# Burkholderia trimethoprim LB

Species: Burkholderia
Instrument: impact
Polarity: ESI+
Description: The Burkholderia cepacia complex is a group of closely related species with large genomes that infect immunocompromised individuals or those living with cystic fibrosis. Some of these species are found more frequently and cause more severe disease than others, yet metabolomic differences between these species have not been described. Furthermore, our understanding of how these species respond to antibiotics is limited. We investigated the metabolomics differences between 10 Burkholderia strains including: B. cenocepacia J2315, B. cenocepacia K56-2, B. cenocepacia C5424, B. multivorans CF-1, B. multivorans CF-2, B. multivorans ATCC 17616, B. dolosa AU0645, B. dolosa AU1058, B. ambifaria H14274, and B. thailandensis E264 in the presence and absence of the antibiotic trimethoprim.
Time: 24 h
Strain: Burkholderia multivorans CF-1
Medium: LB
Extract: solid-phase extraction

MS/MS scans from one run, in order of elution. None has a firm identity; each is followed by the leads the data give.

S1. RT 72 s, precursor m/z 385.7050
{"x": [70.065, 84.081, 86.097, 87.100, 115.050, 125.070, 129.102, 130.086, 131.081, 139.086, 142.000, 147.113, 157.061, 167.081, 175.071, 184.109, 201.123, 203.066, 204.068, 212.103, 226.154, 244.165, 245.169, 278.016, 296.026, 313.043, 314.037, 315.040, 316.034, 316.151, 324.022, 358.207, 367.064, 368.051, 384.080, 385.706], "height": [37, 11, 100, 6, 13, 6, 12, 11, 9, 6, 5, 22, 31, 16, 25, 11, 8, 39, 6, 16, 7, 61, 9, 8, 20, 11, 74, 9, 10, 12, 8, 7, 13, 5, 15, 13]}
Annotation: Fragments with one fitting formula: 167.081 C8H11N2O2+, 157.061 C6H9N2O3+, 147.113 C6H15N2O2+, 131.081 C5H11N2O2+, 130.086 C6H12NO2+, 129.102 C6H13N2O+, 115.050 C4H7N2O2+, 86.097 C5H12N+, 84.081 C5H10N+, 70.065 C4H8N+. Possible markers: 86.097 (leucine or isoleucine immonium), 70.065 (proline immonium).

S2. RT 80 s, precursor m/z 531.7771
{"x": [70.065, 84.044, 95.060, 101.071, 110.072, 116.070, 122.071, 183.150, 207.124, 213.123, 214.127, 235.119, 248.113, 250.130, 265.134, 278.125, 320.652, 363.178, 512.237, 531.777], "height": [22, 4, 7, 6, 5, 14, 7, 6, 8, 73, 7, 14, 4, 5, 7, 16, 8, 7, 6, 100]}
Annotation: Fragments with one fitting formula: 122.071 C6H8N3+, 116.070 C5H10NO2+, 101.071 C4H9N2O+, 95.060 C5H7N2+, 84.044 C4H6NO+, 70.065 C4H8N+. Possible markers: 70.065 (proline immonium).

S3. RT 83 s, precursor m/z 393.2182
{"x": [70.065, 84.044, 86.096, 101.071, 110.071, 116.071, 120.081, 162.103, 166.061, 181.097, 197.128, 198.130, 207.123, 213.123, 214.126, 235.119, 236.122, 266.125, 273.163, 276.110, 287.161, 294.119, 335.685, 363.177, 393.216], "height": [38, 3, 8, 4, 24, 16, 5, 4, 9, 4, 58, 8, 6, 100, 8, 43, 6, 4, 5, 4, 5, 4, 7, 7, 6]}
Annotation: Fragments with one fitting formula: 116.071 C5H10NO2+, 110.071 C5H8N3+, 86.096 C5H12N+, 70.065 C4H8N+. Possible markers: 110.071 (histidine immonium), 70.065 (proline immonium).

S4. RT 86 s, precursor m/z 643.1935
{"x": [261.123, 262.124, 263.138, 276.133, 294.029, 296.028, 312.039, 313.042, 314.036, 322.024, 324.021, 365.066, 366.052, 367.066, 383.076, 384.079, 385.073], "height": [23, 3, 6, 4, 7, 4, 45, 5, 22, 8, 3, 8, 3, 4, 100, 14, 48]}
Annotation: Ranked ion formulas (unconfirmed): C25H36N2NaO16+ 0.12.

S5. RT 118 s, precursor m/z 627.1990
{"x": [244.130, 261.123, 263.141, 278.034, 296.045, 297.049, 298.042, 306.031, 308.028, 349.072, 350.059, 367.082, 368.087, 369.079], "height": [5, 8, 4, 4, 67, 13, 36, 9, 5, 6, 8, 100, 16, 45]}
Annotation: Unknown.

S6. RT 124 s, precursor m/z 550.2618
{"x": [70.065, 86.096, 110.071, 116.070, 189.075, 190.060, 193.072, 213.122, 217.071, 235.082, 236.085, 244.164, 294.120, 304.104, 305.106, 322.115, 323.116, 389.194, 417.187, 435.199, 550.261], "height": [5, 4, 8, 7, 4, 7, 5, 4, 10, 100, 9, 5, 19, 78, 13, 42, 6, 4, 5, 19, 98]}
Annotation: Best ion formula, uncertain: C24H36N7O8+. Confidence 0.63.
Peak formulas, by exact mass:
  70.065 C4H8N+
  86.096 C5H12N+
  110.071 C5H8N3+
  116.070 C5H10NO2+
  193.072 C8H9N4O2+
  235.082 C10H11N4O3+
  244.164 C11H22N3O3+
  294.120 C12H16N5O4+
  304.104 C13H14N5O4+
  322.115 C13H16N5O5+
  417.187 C19H25N6O5+ (loss of C5H11NO3)
  550.261 C24H36N7O8+ precursor

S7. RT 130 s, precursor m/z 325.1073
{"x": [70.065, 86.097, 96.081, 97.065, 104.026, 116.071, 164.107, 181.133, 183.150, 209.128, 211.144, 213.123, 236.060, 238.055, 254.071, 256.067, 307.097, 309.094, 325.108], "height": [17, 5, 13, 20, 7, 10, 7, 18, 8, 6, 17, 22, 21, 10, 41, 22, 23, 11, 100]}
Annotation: Mass differences fit H2O to 307.097. Fragments with one fitting formula: 164.107 C10H14NO+, 116.071 C5H10NO2+, 97.065 C6H9O+, 96.081 C6H10N+, 86.097 C5H12N+, 70.065 C4H8N+. Possible markers: 70.065 (proline immonium).

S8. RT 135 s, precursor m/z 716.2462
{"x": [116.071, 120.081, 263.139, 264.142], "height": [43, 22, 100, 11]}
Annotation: Fragments with one fitting formula: 120.081 C8H10N+, 116.071 C5H10NO2+. Possible markers: 120.081 (phenylalanine immonium).
